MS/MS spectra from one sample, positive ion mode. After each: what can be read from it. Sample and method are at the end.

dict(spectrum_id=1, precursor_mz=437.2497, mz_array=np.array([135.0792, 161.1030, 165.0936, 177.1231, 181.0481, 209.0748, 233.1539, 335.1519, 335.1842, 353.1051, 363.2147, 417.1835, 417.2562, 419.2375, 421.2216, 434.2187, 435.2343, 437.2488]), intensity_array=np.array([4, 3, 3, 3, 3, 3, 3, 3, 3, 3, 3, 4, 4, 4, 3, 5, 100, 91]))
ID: Best ion formula, uncertain: C22H38NaO7+. Retention 4.2 min.

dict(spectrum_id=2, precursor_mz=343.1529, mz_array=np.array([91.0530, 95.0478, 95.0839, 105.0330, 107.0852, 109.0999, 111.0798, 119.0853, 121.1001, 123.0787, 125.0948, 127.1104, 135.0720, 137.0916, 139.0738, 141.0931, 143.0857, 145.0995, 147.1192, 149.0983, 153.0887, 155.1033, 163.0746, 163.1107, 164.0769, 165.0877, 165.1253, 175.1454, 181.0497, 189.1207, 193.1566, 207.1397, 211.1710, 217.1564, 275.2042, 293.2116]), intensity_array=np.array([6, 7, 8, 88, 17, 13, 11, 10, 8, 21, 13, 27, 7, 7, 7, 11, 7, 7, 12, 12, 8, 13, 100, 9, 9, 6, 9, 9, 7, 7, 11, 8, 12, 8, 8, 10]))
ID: [M+H]+ of C20H22O5; a weak lead is Di(propylene glycol) dibenzoate, CC(COCC(C)OC(=O)c1ccccc1)OC(=O)c1ccccc1 or something close to it. Estimated probability 0.58. Retention 4.3 min.
Structure candidates for C20H22O5 [M+H]+, most likely first: Di(propylene glycol) dibenzoate, CC(COCC(C)OC(=O)c1ccccc1)OC(=O)c1ccccc1 0.43; 3-(3-benzoyloxypropoxy)propyl benzoate, O=C(OCCCOCCCOC(=O)c1ccccc1)c1ccccc1 0.06; something else 0.51
Peak formulas, by exact mass: 207.1397 C13H19O2+; 181.0497 C9H9O4+; 163.1107 C11H15O+; 163.0746 C10H11O2+; 149.0983 C10H13O+; 143.0857 C11H11+; 141.0931 C8H13O2+; 139.0738 C8H11O2+; 127.1104 C8H15O+; 125.0948 C8H13O+; 121.1001 C9H13+; 119.0853 C9H11+; 111.0798 C7H11O+; 109.0999 C8H13+; 107.0852 C8H11+; 105.0330 C7H5O+; 95.0839 C7H11+; 95.0478 C6H7O+; 91.0530 C7H7+

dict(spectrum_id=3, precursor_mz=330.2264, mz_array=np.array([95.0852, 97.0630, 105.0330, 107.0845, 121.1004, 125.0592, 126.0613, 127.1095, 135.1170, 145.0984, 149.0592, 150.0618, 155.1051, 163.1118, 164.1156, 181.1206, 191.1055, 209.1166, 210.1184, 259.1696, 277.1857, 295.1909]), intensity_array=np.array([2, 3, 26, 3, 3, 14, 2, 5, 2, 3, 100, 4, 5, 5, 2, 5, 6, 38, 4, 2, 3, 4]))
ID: Ion C17H32NO5+, likely [M+NH4]+ of C17H28O5; structure open. This scan alone may not settle the call. Estimated probability 0.76. Retention 4.3 min.
Peak formulas, by exact mass: 181.1206 C11H17O2+; 163.1118 C11H15O+; 155.1051 C9H15O2+; 149.0592 C9H9O2+; 125.0592 C7H9O2+; 105.0330 C7H5O+

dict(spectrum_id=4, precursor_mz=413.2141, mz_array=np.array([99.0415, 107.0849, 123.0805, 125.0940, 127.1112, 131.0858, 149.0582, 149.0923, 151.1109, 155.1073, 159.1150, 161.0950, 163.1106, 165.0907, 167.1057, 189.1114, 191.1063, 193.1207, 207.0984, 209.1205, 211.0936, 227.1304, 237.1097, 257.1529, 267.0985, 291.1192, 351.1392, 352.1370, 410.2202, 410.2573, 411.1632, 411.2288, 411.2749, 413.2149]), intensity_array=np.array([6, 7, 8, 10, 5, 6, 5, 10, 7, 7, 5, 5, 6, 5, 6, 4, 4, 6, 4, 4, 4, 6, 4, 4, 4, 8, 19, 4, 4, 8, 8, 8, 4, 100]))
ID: [M+NH4]+ of C20H29NO5S; probably latrunculin B, CC1=CC(=O)OC2CC(CCC(C)C=CCC1)OC(O)(C1CSC(=O)N1)C2 or a near isomer. This scan alone may not settle the call. Estimated probability 0.70. Retention 4.4 min.
Structure candidates for C20H29NO5S [M+NH4]+, most likely first: latrunculin B, CC1=CC(=O)OC2CC(CCC(C)C=CCC1)OC(O)(C1CSC(=O)N1)C2 0.30; COC1(C2CSC(=O)N2)CC2CC(CCCC=CCCC(C)=CC(=O)O2)O1 0.03; CC1(C)C=CCCC=CC(=O)OC2CC(CC1)OC(O)(C1CSC(=O)N1)C2 0.03; something else 0.64
Peak formulas, by exact mass: 413.2149 C20H33N2O5S+ precursor; 351.1392 C17H23N2O4S+ loss of C3H10O; 209.1205 C9H21O3S+; 207.0984 C7H15N2O5+; 191.1063 C12H15O2+; 189.1114 C9H17O4+; 167.1057 C10H15O2+; 165.0907 C10H13O2+; 163.1106 C11H15O+; 161.0950 C11H13O+; 159.1150 C7H15N2O2+; 155.1073 C9H15O2+; 151.1109 C10H15O+; 149.0923 C5H13N2O3+; 149.0582 C9H9O2+; 131.0858 C10H11+; 127.1112 C8H15O+; 123.0805 C8H11O+; 107.0849 C8H11+

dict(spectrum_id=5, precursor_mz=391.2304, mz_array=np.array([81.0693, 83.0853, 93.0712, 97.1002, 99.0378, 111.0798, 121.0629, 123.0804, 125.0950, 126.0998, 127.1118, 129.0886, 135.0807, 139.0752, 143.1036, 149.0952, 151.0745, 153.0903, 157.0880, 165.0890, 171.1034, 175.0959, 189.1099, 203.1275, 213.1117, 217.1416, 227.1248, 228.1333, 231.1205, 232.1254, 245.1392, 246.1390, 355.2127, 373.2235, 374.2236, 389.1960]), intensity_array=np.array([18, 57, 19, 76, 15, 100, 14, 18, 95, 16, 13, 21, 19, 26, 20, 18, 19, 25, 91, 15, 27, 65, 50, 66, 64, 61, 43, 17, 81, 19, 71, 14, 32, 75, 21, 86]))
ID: Best ion formula, uncertain: C19H35O8+. Retention 4.4 min.
Peak formulas, by exact mass: 373.2235 C19H33O7+ loss of H2O; 355.2127 C19H31O6+ loss of 2 H2O; 245.1392 C12H21O5+; 231.1205 C11H19O5+; 217.1416 C11H21O4+; 213.1117 C11H17O4+; 203.1275 C10H19O4+; 175.0959 C8H15O4+; 171.1034 C9H15O3+; 157.0880 C8H13O3+; 153.0903 C9H13O2+; 151.0745 C9H11O2+; 149.0952 C10H13O+; 139.0752 C8H11O2+; 135.0807 C9H11O+; 127.1118 C8H15O+; 125.0950 C8H13O+; 123.0804 C8H11O+; 111.0798 C7H11O+; 97.1002 C7H13+; 93.0712 C7H9+; 83.0853 C6H11+; 81.0693 C6H9+

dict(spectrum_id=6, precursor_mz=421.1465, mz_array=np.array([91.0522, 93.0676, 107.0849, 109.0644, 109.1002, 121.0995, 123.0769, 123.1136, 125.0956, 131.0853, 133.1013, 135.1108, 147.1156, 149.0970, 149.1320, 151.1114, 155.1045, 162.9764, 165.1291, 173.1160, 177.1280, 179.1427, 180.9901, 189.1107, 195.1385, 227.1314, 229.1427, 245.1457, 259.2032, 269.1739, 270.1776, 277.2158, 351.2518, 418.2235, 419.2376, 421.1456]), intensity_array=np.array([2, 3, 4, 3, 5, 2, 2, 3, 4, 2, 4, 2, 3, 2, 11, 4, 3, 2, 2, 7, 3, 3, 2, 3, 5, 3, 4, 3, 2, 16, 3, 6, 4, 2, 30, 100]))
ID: Best ion formula, uncertain: C19H26NaO9+. This scan alone may not settle the call. Retention 4.5 min.

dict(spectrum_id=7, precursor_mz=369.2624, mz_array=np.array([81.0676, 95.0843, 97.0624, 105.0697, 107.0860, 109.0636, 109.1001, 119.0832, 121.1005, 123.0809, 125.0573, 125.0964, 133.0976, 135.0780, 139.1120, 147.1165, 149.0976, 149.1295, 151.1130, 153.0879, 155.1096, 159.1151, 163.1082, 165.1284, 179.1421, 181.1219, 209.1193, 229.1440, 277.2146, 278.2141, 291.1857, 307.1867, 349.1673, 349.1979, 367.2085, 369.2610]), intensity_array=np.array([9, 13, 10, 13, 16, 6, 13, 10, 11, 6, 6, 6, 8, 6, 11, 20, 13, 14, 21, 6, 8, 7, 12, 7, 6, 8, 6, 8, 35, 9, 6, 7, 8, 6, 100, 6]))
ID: Best ion formula, uncertain: C21H37O5+. Estimated probability 0.53. Retention 4.5 min.
Peak formulas, by exact mass: 369.2610 C21H37O5+ precursor; 277.2146 C18H29O2+ loss of C3H8O3; 229.1440 C12H21O4+; 209.1193 C12H17O3+; 181.1219 C11H17O2+; 179.1421 C12H19O+; 165.1284 C11H17O+; 151.1130 C10H15O+; 149.0976 C10H13O+; 147.1165 C11H15+; 139.1120 C9H15O+; 125.0964 C8H13O+; 123.0809 C8H11O+; 121.1005 C9H13+; 109.1001 C8H13+; 109.0636 C7H9O+; 107.0860 C8H11+; 105.0697 C8H9+; 95.0843 C7H11+

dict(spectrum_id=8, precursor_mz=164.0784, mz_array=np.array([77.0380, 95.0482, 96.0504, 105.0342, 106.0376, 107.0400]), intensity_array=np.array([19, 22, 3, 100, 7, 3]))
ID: The ion is C10H11O2+. The selected precursor is its M+1 isotope peak. Estimated probability 0.97. Retention 4.5 min.

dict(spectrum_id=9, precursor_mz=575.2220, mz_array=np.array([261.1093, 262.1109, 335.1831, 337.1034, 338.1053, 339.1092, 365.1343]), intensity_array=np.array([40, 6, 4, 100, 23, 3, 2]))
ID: Best ion formula, uncertain: C31H36NaO9+. Estimated probability 0.60. Retention 4.6 min.
Peak formulas, by exact mass: 337.1034 C18H18NaO5+; 261.1093 C13H18NaO4+

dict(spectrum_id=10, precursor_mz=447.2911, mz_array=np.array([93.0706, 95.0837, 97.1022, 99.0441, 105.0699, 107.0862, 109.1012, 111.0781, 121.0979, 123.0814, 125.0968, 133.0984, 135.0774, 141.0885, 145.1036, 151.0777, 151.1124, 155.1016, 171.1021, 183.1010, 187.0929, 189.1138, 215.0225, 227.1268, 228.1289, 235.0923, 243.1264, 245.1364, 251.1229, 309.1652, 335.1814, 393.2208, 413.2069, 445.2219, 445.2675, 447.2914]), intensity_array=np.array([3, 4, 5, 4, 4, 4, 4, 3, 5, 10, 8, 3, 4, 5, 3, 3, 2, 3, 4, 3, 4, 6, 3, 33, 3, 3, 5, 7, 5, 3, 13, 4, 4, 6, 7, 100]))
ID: Small ions: 97.1022 C7H13+, 93.0706 C7H9+. Formula: undetermined. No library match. Retention 4.6 min.

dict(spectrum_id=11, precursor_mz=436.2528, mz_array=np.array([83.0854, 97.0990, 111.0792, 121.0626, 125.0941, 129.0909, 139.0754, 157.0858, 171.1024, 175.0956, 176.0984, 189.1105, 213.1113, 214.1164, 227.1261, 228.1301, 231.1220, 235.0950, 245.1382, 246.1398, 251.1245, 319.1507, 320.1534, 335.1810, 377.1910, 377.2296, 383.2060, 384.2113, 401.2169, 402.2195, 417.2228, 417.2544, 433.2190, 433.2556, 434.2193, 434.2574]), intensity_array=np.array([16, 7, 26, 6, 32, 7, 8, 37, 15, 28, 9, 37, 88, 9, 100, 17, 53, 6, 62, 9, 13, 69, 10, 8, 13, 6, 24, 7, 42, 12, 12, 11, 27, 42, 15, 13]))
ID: Best ion formula, uncertain: C20H38NO9+. Retention 4.6 min.
Peak formulas, by exact mass: 401.2169 C20H33O8+ loss of H2O + NH3; 383.2060 C20H31O7+ loss of 2 H2O + NH3; 245.1382 C12H21O5+; 235.0950 C13H15O4+; 231.1220 C11H19O5+; 227.1261 C12H19O4+; 213.1113 C11H17O4+; 189.1105 C9H17O4+; 175.0956 C8H15O4+; 171.1024 C9H15O3+; 157.0858 C8H13O3+; 139.0754 C8H11O2+; 129.0909 C7H13O2+; 111.0792 C7H11O+; 83.0854 C6H11+

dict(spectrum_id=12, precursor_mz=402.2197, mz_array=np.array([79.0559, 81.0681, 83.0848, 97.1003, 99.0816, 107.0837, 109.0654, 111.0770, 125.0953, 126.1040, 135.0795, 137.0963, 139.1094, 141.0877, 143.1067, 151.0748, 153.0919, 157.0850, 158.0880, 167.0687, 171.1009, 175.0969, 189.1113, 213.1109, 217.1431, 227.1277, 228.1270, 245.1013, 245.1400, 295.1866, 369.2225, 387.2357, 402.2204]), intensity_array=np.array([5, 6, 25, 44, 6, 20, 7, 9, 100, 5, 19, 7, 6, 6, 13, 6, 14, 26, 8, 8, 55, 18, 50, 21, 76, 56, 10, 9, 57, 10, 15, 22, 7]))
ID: Best ion formula, uncertain: C20H33O8+. The selected precursor is its M+1 isotope peak. Estimated probability 0.65. Retention 4.6 min.

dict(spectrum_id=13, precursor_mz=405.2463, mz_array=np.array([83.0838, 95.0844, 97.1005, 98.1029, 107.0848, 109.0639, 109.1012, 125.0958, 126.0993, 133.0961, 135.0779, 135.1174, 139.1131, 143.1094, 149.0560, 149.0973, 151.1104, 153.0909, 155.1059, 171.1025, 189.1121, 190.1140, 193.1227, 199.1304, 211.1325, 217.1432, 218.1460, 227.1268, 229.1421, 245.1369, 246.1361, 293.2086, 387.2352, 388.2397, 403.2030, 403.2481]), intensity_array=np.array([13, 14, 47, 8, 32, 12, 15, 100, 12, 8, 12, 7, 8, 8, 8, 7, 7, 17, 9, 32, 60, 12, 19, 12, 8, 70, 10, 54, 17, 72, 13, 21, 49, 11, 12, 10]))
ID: Best ion formula, uncertain: C20H37O8+. Retention 4.7 min.
Peak formulas, by exact mass: 387.2352 C20H35O7+ loss of H2O; 293.2086 C18H29O3+; 245.1369 C12H21O5+; 229.1421 C12H21O4+; 227.1268 C12H19O4+; 217.1432 C11H21O4+; 211.1325 C12H19O3+; 193.1227 C12H17O2+; 189.1121 C9H17O4+; 171.1025 C9H15O3+; 155.1059 C9H15O2+; 153.0909 C9H13O2+; 151.1104 C10H15O+; 149.0973 C10H13O+; 139.1131 C9H15O+; 135.1174 C10H15+; 125.0958 C8H13O+; 109.1012 C8H13+; 109.0639 C7H9O+; 107.0848 C8H11+; 97.1005 C7H13+; 95.0844 C7H11+; 83.0838 C6H11+

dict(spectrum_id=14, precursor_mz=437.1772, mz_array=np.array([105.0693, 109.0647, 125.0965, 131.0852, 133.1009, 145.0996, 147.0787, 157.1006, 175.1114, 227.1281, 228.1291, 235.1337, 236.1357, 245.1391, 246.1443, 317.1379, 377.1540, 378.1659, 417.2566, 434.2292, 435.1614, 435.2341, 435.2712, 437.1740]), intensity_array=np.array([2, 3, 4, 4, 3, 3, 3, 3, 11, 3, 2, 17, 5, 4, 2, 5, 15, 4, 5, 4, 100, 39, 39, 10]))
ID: Ion C20H30NaO9+, likely [M+Na]+ of C20H30O9; structure open. Retention 4.8 min.

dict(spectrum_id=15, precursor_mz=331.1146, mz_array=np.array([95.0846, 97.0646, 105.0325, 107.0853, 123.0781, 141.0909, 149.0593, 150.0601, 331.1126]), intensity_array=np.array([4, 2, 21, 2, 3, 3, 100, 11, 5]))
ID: Ion C16H20NaO6+, likely [M+Na]+ of C16H20O6; structure open. Estimated probability 0.83. Retention 4.8 min.
Structure candidates for C16H20O6 [M+Na]+, most likely first: 2-[2-(2-prop-2-enoyloxyethoxy)ethoxy]ethyl benzoate, C=CC(=O)OCCOCCOCCOC(=O)c1ccccc1 0.09; CCOC(=O)CC1(C2(c3ccccc3)OCCO2)OCCO1 0.08; something else 0.83

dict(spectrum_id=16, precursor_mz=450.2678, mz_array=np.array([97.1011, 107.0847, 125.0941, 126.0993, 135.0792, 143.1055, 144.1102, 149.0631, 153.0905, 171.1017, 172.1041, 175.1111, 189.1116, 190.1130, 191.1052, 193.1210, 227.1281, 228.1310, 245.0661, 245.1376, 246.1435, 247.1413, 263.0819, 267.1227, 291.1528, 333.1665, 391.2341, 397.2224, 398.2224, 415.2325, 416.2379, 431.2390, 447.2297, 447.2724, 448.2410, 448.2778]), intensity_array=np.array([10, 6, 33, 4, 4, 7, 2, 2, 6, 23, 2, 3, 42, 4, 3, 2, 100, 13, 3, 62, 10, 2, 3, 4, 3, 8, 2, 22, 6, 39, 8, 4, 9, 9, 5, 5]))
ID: Best ion formula, uncertain: C21H40NO9+. Retention 4.9 min.
Peak formulas, by exact mass: 415.2325 C21H35O8+ loss of H2O + NH3; 398.2224 C20H32NO7+ loss of CH8O2; 397.2224 C21H33O7+ loss of 2 H2O + NH3; 333.1665 C19H25O5+; 245.1376 C12H21O5+; 227.1281 C12H19O4+; 189.1116 C9H17O4+; 171.1017 C9H15O3+; 153.0905 C9H13O2+; 143.1055 C8H15O2+; 135.0792 C9H11O+; 107.0847 C8H11+; 97.1011 C7H13+

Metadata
Species: Homo sapiens
Acquired on: maXis
Preparation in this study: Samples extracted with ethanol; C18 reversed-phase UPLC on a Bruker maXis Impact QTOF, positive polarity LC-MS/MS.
Method: C18 RP-UPLC maXis Impact positive mode
Material: skin swab
Clinical group: healthy late preterm infant
Keywords: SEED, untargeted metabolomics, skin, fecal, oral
